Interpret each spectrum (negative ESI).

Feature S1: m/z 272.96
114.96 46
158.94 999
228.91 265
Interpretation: Reads as inorganic or metal-containing ion.

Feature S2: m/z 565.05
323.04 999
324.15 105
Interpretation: Tentatively Uridine diphosphate glucose, O=c1nc(O)ccn1C1OC(COP(=O)(O)OP(=O)(O)OC2OC(CO)C(O)C(O)C2O)C(O)C1O or a related isomer (C15H24N2O17P2, [M-H]-).

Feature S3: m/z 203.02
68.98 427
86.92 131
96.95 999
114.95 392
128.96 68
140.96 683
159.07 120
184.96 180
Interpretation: Reads as inorganic or metal-containing ion.

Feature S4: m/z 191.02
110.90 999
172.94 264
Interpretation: Tentative composition C6H7O7-.

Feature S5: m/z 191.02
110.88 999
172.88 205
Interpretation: Tentative composition C6H7O7-.

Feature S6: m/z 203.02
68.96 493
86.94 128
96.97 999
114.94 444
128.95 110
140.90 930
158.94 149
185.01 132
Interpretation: Reads as inorganic or metal-containing ion.

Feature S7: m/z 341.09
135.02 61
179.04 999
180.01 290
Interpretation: Tentative composition C15H17O9-.
Structure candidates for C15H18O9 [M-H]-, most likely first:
  Caffeic acid hexoside, O=C(C=Cc1ccc(O)c(O)c1)OC1OC(CO)C(O)C(O)C1O: 0.30
  other: 0.70

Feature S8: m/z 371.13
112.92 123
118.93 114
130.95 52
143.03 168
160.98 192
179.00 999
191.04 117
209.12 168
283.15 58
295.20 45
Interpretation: Tentative composition C17H23O9-.

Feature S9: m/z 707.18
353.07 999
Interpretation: Tentative composition C32H35O18-.

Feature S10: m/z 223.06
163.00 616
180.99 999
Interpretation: Tentative composition C11H11O5-.

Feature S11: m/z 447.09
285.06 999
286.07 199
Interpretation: Tentative composition C21H19O11-.

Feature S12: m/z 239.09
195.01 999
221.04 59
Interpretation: Tentative composition C12H15O5-.

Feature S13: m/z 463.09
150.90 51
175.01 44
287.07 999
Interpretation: Tentative composition C21H19O12-.
Structure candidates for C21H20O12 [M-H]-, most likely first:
  Hyperoside, O=c1c(OC2OC(CO)C(O)C(O)C2O)c(-c2ccc(O)c(O)c2)oc2cc(O)cc(O)c12: 0.11
  other: 0.89

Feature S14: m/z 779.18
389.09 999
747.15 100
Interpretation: Tentative composition C38H35O18-.

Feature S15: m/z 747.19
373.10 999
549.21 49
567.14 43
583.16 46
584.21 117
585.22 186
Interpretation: Tentative composition C38H35O16-.

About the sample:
Acquired on: LTQ-FT
